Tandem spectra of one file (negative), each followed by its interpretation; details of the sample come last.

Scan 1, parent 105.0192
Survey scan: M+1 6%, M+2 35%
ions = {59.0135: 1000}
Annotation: Ion formula C3H5O4-; adduct and structure open. A better scan would help confirm this. It comes off at 14.8 min. Collision energy 35.
Peak assignments: 59.0135: C2H3O2- loss of CH2O2

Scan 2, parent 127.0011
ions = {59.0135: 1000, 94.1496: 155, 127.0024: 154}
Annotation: Likely formula C3H6O4 ([M+Na-2H]-, ion C3H4NaO4-). Another ion of the same compound would help confirm this. It comes off at 14.8 min. Collision energy 35.
Peak assignments: 59.0135: C2H3O2- loss of CHNaO2

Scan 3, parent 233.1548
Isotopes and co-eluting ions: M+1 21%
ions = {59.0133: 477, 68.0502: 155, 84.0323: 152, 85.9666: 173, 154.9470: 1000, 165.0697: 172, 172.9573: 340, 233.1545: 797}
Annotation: Tentative composition C15H21O2-. A better scan would help confirm this. Much of the strong signal is not assigned to this ion. It comes off at 14.8 min. Collision energy 35.

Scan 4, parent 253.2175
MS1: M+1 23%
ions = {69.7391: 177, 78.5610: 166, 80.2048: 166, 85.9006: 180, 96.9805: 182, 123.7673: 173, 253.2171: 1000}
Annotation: Tentative composition C16H29O2-. A better scan would help confirm this. Much of the strong signal is not assigned to this ion. It comes off at 14.9 min. Collision energy 35.

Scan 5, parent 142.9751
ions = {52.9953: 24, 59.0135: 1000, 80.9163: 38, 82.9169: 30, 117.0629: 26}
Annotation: Tentative composition C2H4ClO5-. Another ion of the same compound would help confirm this. The spectrum may be mixed. It comes off at 14.8 min. Collision energy 35.

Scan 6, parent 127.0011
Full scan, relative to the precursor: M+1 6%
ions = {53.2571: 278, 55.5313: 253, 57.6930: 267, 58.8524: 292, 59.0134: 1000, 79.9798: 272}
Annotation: Tentative composition C3H4NaO4-. Another ion of the same compound would help confirm this. Much of the strong signal is not assigned to this ion. It comes off at 14.7 min. Collision energy 35.

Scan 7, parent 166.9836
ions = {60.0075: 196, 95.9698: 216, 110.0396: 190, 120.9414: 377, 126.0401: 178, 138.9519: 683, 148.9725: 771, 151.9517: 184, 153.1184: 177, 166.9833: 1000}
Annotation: Reads as inorganic or metal-containing ion. A better scan would help confirm this. It comes off at 14.9 min. Collision energy 35.

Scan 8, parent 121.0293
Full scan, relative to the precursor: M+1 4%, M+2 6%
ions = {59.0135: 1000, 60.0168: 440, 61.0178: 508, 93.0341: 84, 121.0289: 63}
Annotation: Likely formula C7H6O2 ([M-H]-, ion C7H5O2-). It comes off at 14.9 min. Collision energy 35.

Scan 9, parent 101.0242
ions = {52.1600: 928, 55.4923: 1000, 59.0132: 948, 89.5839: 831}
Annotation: Ion formula C4H5O3-; adduct and structure open. A better scan would help confirm this. Much of the strong signal is not assigned to this ion. It comes off at 14.9 min. Collision energy 35.

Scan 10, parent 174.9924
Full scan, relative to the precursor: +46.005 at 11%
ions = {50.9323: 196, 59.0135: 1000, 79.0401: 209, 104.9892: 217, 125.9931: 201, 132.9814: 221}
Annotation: Mass differences fit C2H2O to 132.9814. No formula scored well. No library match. It comes off at 14.8 min. Collision energy 35.

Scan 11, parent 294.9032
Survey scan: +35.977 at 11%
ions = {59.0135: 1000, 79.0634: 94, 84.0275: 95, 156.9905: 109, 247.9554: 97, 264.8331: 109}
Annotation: Reads as salt cluster ion (C4H6O8ClK2-). A better scan would help confirm this. It comes off at 14.8 min. Collision energy 35.

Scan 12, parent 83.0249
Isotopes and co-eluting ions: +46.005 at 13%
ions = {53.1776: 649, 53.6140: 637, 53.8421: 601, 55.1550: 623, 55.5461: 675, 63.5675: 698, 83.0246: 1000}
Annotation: Tentative composition C3H3N2O-. A better scan would help confirm this. Much of the strong signal is not assigned to this ion. It comes off at 14.7 min. Collision energy 35.

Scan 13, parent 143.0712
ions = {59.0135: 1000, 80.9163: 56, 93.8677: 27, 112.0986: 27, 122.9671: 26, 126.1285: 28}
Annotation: Likely formula C7H12O3 ([M-H]-, ion C7H11O3-). The spectrum may be mixed. It comes off at 14.7 min. Collision energy 35.
Peak assignments: 59.0135: C2H3O2- loss of C5H8O

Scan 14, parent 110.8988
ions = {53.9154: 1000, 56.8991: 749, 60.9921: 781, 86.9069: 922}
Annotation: Reads as inorganic or metal-containing ion. The spectrum may be mixed. It comes off at 14.7 min. Collision energy 35.

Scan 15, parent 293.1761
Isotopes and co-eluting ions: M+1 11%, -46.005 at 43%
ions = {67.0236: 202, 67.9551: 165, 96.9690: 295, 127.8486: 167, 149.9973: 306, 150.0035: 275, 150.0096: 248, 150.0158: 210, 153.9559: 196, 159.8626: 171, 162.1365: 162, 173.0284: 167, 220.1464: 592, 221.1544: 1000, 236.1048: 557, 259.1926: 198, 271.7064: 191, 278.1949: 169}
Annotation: Ion formula C17H25O4-; adduct and structure open. It comes off at 14.8 min. Collision energy 35.

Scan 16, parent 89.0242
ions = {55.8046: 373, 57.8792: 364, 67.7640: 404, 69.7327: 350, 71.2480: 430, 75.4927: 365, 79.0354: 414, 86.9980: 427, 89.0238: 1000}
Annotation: Ion formula C3H5O3-; adduct and structure open. May be an in-source fragment. Much of the strong signal is not assigned to this ion. It comes off at 14.9 min. Collision energy 35.

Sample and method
Species: Vibrio cholerae
Instrument: Thermo Fusion Orbitrap
Method: hilic neg
Strain: N16961 background
Genotype: wild type
Material: bacterial cells
Sample: sample source: Bacterial origin
Data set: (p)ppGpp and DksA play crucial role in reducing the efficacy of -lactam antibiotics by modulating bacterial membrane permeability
